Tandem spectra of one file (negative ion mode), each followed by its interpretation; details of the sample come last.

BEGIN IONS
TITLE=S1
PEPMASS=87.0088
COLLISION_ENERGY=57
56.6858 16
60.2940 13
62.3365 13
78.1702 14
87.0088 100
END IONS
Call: Ion formula C3H3O3-; adduct and structure open. This scan alone may not settle the call. RT = 5.7 min

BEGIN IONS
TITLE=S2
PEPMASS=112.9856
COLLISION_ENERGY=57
68.9958 100 CF3- (loss of CO2)
112.9856 4 precursor
END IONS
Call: Tentatively Trifluoroacetic acid, O=C(O)C(F)(F)F (C2HF3O2, [M-H]-). This scan alone may not settle the call. Estimated probability 0.51. RT = 5.7 min.
Candidates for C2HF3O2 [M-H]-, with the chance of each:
Trifluoroacetic acid, O=C(O)C(F)(F)F 51%
2,2-difluoro-2-hydroxyacetyl fluoride, O=C(F)C(O)(F)F 8%
3,3,4-trifluorodioxetane, FC1OOC1(F)F 3%
something else 38%

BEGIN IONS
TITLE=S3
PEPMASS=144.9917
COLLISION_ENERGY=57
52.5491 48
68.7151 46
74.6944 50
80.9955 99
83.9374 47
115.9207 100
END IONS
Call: C3HF4O2-; most likely C3H2F4O2 as [M-H]-. No structure assigned. Some main peaks are unassigned, so the spectrum may be mixed. RT = 5.7 min

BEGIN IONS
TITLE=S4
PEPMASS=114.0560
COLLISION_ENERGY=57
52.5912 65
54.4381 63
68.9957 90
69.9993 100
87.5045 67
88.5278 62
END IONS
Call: Best ion formula, uncertain: C5H8NO2-. Some main peaks are unassigned, so the spectrum may be mixed. RT = 5.7 min

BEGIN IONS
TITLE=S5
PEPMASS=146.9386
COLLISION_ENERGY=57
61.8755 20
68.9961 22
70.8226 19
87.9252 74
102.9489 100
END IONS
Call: Likely iron adduct ion: FeC2H3O4-. Estimated probability 0.96. RT = 5.7 min

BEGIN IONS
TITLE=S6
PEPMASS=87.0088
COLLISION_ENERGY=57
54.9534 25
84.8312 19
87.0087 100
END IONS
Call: Ion formula C3H3O3-; adduct and structure open. This scan alone may not settle the call. RT = 5.7 min

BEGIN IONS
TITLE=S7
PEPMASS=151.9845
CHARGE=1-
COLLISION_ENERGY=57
63.9624 100
104.0176 40 C3H6NOS- (loss of OS)
104.9219 3
END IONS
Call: C3H6NO2S2-; most likely C3H7NO2S2 as [M-H]-. No structure assigned. Estimated probability 0.79. RT = 5.7 min.
Candidates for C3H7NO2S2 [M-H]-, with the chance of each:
dimethylamino(sulfanylidene)methanesulfinic acid, CN(C)C(=S)S(=O)O 41%
something else 59%

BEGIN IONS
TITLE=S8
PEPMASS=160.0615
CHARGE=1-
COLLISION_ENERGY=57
63.9563 4
72.0454 8 C3H6NO- (loss of C3H4O3)
87.9822 3
88.0405 79 C3H6NO2- (loss of C3H4O2)
98.0613 7 C5H8NO- (loss of CH2O3)
114.0558 4 C5H8NO2- (loss of CH2O2)
116.0717 32 C5H10NO2- (loss of CO2)
160.0615 100 precursor
END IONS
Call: [M-H]- of C6H11NO4, probably 2-(2-hydroxypropanoylamino)propanoic acid, CC(O)C(=O)NC(C)C(=O)O. Estimated probability 0.73. RT = 5.8 min.
Candidates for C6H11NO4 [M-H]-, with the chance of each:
2-(2-hydroxypropanoylamino)propanoic acid, CC(O)C(=O)NC(C)C(=O)O 73%
something else 27%

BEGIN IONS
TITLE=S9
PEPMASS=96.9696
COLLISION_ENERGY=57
78.9591 100 O3P- (loss of H2O)
96.9696 11 precursor
END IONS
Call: Ion formula H2O4P-; adduct and structure open. May be an in-source fragment. Estimated probability 0.98. RT = 5.8 min

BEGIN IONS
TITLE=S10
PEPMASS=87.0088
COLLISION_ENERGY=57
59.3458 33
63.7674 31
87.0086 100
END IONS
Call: Ion formula C3H3O3-; adduct and structure open. This scan alone may not settle the call. RT = 5.8 min

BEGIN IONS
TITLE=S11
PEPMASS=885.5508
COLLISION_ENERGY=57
78.9591 100 O3P-
96.9698 11 H2O4P-
152.9949 6 C3H6O5P-
241.0117 10 C6H10O8P-
281.2482 7 C18H33O2-
283.2641 13 C18H35O2-
303.2334 3
END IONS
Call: Likely the lipid PI 38:4 (C47H83O13P, [M-H]-). Estimated probability 0.81. RT = 5.8 min

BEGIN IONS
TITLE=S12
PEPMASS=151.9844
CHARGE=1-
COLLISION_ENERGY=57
51.3460 10
59.3303 11
63.9624 100
74.1832 11
85.6786 12
92.5112 12
104.0175 38 C3H6NOS- (loss of OS)
104.9143 13
END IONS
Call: Best ion formula, uncertain: C3H6NO2S2-. Estimated probability 0.57. RT = 5.8 min.
Candidates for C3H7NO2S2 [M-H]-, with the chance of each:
2-methylsulfonylethanethioamide, CS(=O)(=O)CC(N)=S 11%
something else 89%

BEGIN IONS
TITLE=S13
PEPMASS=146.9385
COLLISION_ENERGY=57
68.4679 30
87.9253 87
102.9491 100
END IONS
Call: Likely iron adduct ion: FeC2H3O4-. Estimated probability 0.96. RT = 5.8 min

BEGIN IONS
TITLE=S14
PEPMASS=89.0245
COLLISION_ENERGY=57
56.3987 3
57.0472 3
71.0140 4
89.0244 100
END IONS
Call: Ion formula C3H5O3-; adduct and structure open. This scan alone may not settle the call. RT = 5.9 min

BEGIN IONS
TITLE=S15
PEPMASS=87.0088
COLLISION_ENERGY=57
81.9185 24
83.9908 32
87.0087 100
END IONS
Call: Best ion formula, uncertain: C3H3O3-. This scan alone may not settle the call. RT = 5.9 min

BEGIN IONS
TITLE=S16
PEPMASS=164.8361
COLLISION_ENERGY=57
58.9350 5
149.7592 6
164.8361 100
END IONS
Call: Reads as inorganic or metal-containing ion. This scan alone may not settle the call. Estimated probability 0.78. RT = 5.9 min

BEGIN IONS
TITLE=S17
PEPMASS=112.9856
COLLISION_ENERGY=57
68.9958 100 CF3- (loss of CO2)
112.9857 4 precursor
END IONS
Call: C2F3O2-; most likely C2HF3O2 as [M-H]-. No structure assigned. This scan alone may not settle the call. Estimated probability 0.92. RT = 5.9 min.
Candidates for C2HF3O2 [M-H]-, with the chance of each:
Trifluoroacetic acid, O=C(O)C(F)(F)F 45%
2,2-difluoro-2-hydroxyacetyl fluoride, O=C(F)C(O)(F)F 8%
3,3,4-trifluorodioxetane, FC1OOC1(F)F 3%
something else 44%

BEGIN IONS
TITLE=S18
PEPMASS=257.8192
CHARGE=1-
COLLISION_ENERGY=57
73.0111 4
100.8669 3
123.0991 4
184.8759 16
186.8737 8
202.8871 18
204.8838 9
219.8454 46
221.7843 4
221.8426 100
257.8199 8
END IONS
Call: Reads as inorganic or metal-containing ion. Estimated probability 0.80. RT = 5.9 min

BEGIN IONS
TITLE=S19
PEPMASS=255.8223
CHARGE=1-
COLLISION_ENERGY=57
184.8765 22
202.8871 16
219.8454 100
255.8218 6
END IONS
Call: Reads as inorganic or metal-containing ion. Estimated probability 0.80. RT = 5.9 min

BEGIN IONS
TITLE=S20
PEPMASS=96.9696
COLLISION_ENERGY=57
78.9591 100 O3P- (loss of H2O)
96.9696 14 precursor
END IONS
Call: Ion formula H2O4P-; adduct and structure open. May be an in-source fragment. Estimated probability 0.98. RT = 5.9 min

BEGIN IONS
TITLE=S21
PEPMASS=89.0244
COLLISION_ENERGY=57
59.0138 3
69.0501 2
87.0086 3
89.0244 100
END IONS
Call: Ion formula C3H5O3-; adduct and structure open. May be an in-source fragment. RT = 5.9 min

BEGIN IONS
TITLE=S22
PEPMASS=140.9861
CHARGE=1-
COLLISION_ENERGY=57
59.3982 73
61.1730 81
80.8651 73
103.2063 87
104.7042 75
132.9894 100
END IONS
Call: Best ion formula, uncertain: C2H5O5S-. This ion alone may not settle the call. Some main peaks are unassigned, so the spectrum may be mixed. RT = 5.9 min

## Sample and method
Sample origin: Homo sapiens
MS platform: Thermo Q Exactive HF hybrid Orbitrap
Material: A549 cells
Strain: A549
Time: 4 days
Treatment: mock infection (DMEM only)
Run details: genotype: Human
Title: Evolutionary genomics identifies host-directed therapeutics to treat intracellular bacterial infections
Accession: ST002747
